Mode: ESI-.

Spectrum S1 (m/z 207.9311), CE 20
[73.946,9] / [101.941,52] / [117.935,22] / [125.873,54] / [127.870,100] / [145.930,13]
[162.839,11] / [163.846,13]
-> Reads as inorganic or metal-containing ion. The spectrum may be mixed. Retention 2.1 min.

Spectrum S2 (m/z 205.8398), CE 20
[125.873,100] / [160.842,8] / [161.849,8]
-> Reads as inorganic or metal-containing ion. Retention 2.1 min.

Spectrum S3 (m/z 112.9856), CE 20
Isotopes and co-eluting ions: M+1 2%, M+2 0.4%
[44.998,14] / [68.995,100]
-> Tentatively Trifluoroacetic acid, O=C(O)C(F)(F)F (C2HF3O2, [M-H]-). Class: Carboxylic acids and derivatives. Retention 2.1 min.
Peak formulas, by exact mass: 68.995 = CF3- loss of CO2
Candidates for C2HF3O2 [M-H]-, with the chance of each: Trifluoroacetic acid, O=C(O)C(F)(F)F: 0.63; not listed: 0.37

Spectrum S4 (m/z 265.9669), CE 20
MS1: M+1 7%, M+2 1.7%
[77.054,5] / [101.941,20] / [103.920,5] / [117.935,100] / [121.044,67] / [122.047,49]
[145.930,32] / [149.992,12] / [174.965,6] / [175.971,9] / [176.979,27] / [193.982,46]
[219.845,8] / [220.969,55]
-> Reads as inorganic or metal-containing ion. Retention 2.2 min.

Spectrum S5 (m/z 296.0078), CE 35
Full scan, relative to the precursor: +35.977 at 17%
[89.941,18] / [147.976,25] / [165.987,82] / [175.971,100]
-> Reads as inorganic or metal-containing ion. Retention 2.2 min.

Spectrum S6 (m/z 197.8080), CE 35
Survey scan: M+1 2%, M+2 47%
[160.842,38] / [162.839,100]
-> Reads as inorganic or metal-containing ion. Retention 2.2 min.

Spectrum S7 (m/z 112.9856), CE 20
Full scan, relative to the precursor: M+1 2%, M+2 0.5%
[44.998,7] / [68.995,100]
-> Tentatively Trifluoroacetic acid, O=C(O)C(F)(F)F (C2HF3O2, [M-H]-). Class: Carboxylic acids and derivatives. Retention 2.2 min.
Peak formulas, by exact mass: 68.995 = CF3- loss of CO2
Candidates for C2HF3O2 [M-H]-, with the chance of each: Trifluoroacetic acid, O=C(O)C(F)(F)F: 0.63; not listed: 0.37

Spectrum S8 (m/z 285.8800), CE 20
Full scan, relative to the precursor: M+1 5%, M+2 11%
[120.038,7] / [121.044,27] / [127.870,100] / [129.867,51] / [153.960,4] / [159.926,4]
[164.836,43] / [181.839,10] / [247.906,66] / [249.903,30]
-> Reads as inorganic or metal-containing ion. Retention 2.2 min.

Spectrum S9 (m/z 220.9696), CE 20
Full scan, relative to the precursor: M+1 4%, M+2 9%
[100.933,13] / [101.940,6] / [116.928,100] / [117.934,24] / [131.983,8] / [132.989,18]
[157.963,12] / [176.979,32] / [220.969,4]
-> Reads as inorganic or metal-containing ion. Retention 2.2 min.

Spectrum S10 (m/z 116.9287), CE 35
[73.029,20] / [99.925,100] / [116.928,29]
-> Reads as inorganic or metal-containing ion. This scan alone may not settle the call. Retention 2.2 min.

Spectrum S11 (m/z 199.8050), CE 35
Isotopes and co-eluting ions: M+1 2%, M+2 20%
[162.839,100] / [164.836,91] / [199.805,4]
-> Reads as inorganic or metal-containing ion. Retention 2.2 min.

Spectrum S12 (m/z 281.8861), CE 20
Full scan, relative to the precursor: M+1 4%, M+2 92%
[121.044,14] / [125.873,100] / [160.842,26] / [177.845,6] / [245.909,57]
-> Reads as inorganic or metal-containing ion. Retention 2.3 min.

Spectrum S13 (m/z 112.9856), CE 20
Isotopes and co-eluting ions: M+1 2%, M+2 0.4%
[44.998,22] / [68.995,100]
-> Likely Trifluoroacetic acid, O=C(O)C(F)(F)F (C2HF3O2, [M-H]-). Retention 2.3 min.
Peak formulas, by exact mass: 68.995 = CF3- loss of CO2
Candidates for C2HF3O2 [M-H]-, with the chance of each: Trifluoroacetic acid, O=C(O)C(F)(F)F: 0.81; not listed: 0.19

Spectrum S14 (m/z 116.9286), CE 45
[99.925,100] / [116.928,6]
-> Reads as inorganic or metal-containing ion. This scan alone may not settle the call. Retention 2.3 min.

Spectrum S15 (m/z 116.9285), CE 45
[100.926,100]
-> Reads as inorganic or metal-containing ion. Retention 2.4 min.

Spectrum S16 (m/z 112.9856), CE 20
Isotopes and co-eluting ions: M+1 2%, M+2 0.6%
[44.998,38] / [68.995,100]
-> Likely Trifluoroacetic acid, O=C(O)C(F)(F)F (C2HF3O2, [M-H]-). Class: Carboxylic acids and derivatives. Retention 2.4 min.
Peak formulas, by exact mass: 68.995 = CF3- loss of CO2
Candidates for C2HF3O2 [M-H]-, with the chance of each: Trifluoroacetic acid, O=C(O)C(F)(F)F: 0.81; not listed: 0.19

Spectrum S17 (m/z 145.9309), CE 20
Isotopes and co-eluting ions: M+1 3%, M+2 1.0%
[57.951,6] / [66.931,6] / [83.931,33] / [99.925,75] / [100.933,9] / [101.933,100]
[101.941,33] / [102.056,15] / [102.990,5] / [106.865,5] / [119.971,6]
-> Reads as inorganic or metal-containing ion. Retention 2.4 min.

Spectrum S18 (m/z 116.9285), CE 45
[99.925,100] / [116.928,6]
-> Reads as inorganic or metal-containing ion. This scan alone may not settle the call. Retention 2.4 min.

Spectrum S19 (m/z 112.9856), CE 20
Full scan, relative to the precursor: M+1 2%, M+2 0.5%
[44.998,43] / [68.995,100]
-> Likely Trifluoroacetic acid, O=C(O)C(F)(F)F (C2HF3O2, [M-H]-). Class: Carboxylic acids and derivatives. Retention 2.4 min.
Peak formulas, by exact mass: 68.995 = CF3- loss of CO2
Candidates for C2HF3O2 [M-H]-, with the chance of each: Trifluoroacetic acid, O=C(O)C(F)(F)F: 0.81; not listed: 0.19

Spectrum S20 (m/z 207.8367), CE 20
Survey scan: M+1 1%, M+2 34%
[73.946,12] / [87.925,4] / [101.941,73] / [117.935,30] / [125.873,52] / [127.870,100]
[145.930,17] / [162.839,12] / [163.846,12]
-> Reads as inorganic or metal-containing ion. Retention 2.5 min.

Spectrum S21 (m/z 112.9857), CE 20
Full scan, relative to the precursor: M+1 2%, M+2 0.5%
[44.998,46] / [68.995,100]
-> Likely Trifluoroacetic acid, O=C(O)C(F)(F)F (C2HF3O2, [M-H]-). Class: Carboxylic acids and derivatives. Retention 2.5 min.
Peak formulas, by exact mass: 68.995 = CF3- loss of CO2
Candidates for C2HF3O2 [M-H]-, with the chance of each: Trifluoroacetic acid, O=C(O)C(F)(F)F: 0.81; not listed: 0.19

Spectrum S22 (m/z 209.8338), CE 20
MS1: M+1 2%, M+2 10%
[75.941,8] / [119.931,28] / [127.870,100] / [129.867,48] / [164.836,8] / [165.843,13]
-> Reads as inorganic or metal-containing ion. Retention 2.5 min.

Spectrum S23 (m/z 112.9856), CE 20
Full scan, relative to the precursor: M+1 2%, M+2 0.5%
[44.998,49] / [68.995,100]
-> Likely Trifluoroacetic acid, O=C(O)C(F)(F)F (C2HF3O2, [M-H]-). Class: Carboxylic acids and derivatives. Retention 2.6 min.
Peak formulas, by exact mass: 68.995 = CF3- loss of CO2
Candidates for C2HF3O2 [M-H]-, with the chance of each: Trifluoroacetic acid, O=C(O)C(F)(F)F: 0.81; not listed: 0.19

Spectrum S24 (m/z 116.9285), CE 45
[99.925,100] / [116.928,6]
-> Reads as inorganic or metal-containing ion. This scan alone may not settle the call. Retention 2.6 min.

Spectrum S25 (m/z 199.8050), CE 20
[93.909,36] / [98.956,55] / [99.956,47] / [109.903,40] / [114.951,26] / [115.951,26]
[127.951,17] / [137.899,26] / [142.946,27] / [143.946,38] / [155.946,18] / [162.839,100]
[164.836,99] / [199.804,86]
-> Reads as inorganic or metal-containing ion. Retention 2.6 min.

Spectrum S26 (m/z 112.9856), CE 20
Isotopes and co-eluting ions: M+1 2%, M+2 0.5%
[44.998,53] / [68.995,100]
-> Likely Trifluoroacetic acid, O=C(O)C(F)(F)F (C2HF3O2, [M-H]-). Retention 2.7 min.
Peak formulas, by exact mass: 68.995 = CF3- loss of CO2
Candidates for C2HF3O2 [M-H]-, with the chance of each: Trifluoroacetic acid, O=C(O)C(F)(F)F: 0.81; not listed: 0.19

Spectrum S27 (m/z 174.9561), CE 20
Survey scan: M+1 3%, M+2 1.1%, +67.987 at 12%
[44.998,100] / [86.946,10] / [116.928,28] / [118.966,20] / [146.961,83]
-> Reads as inorganic or metal-containing ion. Retention 2.7 min.

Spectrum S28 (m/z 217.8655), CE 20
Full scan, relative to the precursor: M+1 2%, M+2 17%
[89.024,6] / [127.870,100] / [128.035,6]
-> Reads as inorganic or metal-containing ion. Retention 2.8 min.

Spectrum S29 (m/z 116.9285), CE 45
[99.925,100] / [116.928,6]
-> Reads as inorganic or metal-containing ion. This scan alone may not settle the call. Retention 2.8 min.

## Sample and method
Source: Homo sapiens
Instrument: Thermo Orbitrap Fusion Lumos Tribrid
Preparation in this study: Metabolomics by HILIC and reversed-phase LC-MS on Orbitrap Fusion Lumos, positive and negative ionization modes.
Material: CAR-T cells
Method: reversed-phase negative mode
Health: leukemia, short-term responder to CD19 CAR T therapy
Treatment: untreated control
This injection: outcome: Short term responders
Data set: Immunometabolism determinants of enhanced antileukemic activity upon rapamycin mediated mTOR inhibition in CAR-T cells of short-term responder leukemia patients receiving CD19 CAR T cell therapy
